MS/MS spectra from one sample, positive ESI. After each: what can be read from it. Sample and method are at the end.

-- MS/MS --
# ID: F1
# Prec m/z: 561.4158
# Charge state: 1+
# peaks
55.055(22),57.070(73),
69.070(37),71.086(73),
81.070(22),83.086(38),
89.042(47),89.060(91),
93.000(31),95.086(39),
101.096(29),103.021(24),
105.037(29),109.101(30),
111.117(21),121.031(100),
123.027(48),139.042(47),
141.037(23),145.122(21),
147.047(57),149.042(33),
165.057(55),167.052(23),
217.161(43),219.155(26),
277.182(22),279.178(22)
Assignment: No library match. Ranked ion formulas (unconfirmed): C31H61O6S+ (91% of fragment height). If right, neutral C31H60O6S, [M+H]+. Under C31H61O6S+: assigned ions: 279.178 C17H27OS+, 277.182 C14H29O3S+, 217.161 C12H25OS+, 167.052 C9H11OS+, 165.057 C6H13O3S+, 149.042 C9H9S+, 147.047 C6H11O2S+, 145.122 C8H17O2+, 141.037 C7H9OS+, 139.042 C4H11O3S+, 121.031 C4H9O2S+, 111.117 C8H15+, 109.101 C8H13+, 105.037 C4H9OS+, 103.021 C4H7OS+, 101.096 C6H13O+, 95.086 C7H11+, 93.000 C2H5O2S+, 89.042 C4H9S+, 83.086 C6H11+, 81.070 C6H9+, 71.086 C5H11+, 69.070 C5H9+, 57.070 C4H9+, 55.055 C4H7+. Retention 17.8 min.

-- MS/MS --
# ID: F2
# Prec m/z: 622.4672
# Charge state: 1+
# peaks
81.070(3),83.085(4),
95.085(4) C7H11+,124.006(26) C2H6NO3S+,
135.116(4),149.132(5) C11H17+,
150.022(3),152.038(5) C4H10NO3S+,
184.073(16) C9H12O4+•,185.164(3),
250.251(26),318.207(4),
332.224(100) C17H34NO3S+,350.234(99) C17H36NO4S+,
368.244(12),530.953(3),
568.439(6) C33H62NO4S+ (loss of 3 H2O),586.444(15),
604.450(4)
Assignment: Best ion formula, uncertain: C33H68NO7S+. This ion alone may not settle the call. Retention 17.8 min.

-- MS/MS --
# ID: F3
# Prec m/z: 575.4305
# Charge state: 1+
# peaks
55.055(25) C4H7+,57.070(53) C4H9+,
67.055(34) C5H7+,69.070(71) C5H9+,
71.086(35) C5H11+,79.054(2),
81.070(76) C6H9+,83.086(77) C6H11+,
85.101(21) C6H13+,93.070(4) C7H9+,
95.086(100) C7H11+,97.101(69) C7H13+,
107.085(5) C8H11+,109.101(80) C8H13+,
111.117(32) C8H15+,121.101(10) C9H13+,
123.117(46) C9H15+,125.132(9) C9H17+,
135.116(11) C10H15+,137.132(23) C10H17+,
149.132(4) C11H17+,151.148(10) C11H19+,
165.164(6) C12H21+,179.179(5) C13H23+,
213.221(4),235.241(2)
Assignment: Best ion formula, uncertain: C32H63O6S+. This ion alone may not settle the call. Retention 18.1 min.

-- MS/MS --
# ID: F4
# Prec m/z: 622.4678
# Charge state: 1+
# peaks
67.896(5),77.039(4),
111.118(4),124.006(30) C2H6NO3S+,
135.955(4),149.132(4) C11H17+,
154.017(5) C3H8NO4S+,184.073(16) C9H12O4+•,
211.132(4) C12H19O3+,215.907(4),
250.252(30) C17H32N+,307.378(4),
332.224(93) C17H34NO3S+,345.198(4),
350.234(100) C17H36NO4S+,368.245(19) C17H38NO5S+,
568.437(7) C33H62NO4S+ (loss of 3 H2O),586.445(7)
Assignment: Best ion formula, uncertain: C33H68NO7S+. This ion alone may not settle the call. Retention 18.2 min.

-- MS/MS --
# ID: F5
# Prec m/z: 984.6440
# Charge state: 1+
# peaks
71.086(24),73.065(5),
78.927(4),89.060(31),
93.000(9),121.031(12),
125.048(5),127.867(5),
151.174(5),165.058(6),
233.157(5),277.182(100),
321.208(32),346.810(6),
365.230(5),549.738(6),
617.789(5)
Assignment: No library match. Formula: undetermined. Low-mass fragments fit 89.060 C4H9O2+, 73.065 C4H9O+, 71.086 C5H11+. Retention 18.3 min.

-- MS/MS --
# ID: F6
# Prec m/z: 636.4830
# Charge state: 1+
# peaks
50.932(3),57.070(4) C4H9+,
71.086(5) C5H11+,81.070(7) C6H9+,
83.086(8) C6H11+,85.101(5) C6H13+,
95.086(8) C7H11+,97.101(14) C7H13+,
109.101(8) C8H13+,121.100(4),
124.006(18) C2H6NO3S+,152.037(5) C4H10NO3S+,
184.072(21) C9H12O4+•,250.252(29) C17H32N+,
262.724(4),268.261(5),
282.070(5),331.099(4),
332.224(92) C17H34NO3S+,350.234(100) C17H36NO4S+,
495.436(23),582.456(6) C34H64NO4S+ (loss of 3 H2O),
598.549(4),600.461(7)
Assignment: Best ion formula, uncertain: C34H70NO7S+. Retention 18.3 min.

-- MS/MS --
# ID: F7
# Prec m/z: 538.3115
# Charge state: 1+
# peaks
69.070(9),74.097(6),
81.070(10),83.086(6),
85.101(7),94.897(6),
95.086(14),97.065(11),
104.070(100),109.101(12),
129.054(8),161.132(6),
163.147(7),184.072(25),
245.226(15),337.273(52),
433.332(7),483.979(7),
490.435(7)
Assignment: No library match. Ranked ion formulas (unconfirmed): C25H49NO9P+ (89% of fragment height). Low-mass fragments fit 163.147 C12H19+, 161.132 C12H17+, 129.054 C6H9O3+, 109.101 C8H13+, 104.070 C4H10NO2+, 97.065 C6H9O+, 95.086 C7H11+, 85.101 C6H13+, 83.086 C6H11+, 81.070 C6H9+, 74.097 C4H12N+, 69.070 C5H9+. Retention 18.4 min.

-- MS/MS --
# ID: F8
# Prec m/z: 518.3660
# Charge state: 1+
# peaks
57.998(5),60.045(52) C2H6NO+,
67.896(5),74.097(7) C4H12N+,
102.054(6) C4H8NO2+,306.314(12) C21H40N+,
324.325(100) C21H42NO+ (loss of C6H10O7),342.334(40),
366.335(26) C23H44NO2+ (loss of C4H8O6),407.336(24) C22H47O6+ (loss of C5H5NO2),
482.346(12) C27H48NO6+ (loss of 2 H2O),500.360(18),
518.365(21) C27H52NO8+ (precursor)
Assignment: Best ion formula, uncertain: C27H52NO8+. Retention 18.4 min.

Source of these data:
Species: Erythrobacter aquimaris
Acquired on: Q Exactive Plus
Preparation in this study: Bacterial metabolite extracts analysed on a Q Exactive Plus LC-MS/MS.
This injection: material: bacterial metabolite extract; setting: Wadden Sea isolate
Title: microbeMASST submission MPI Bremen
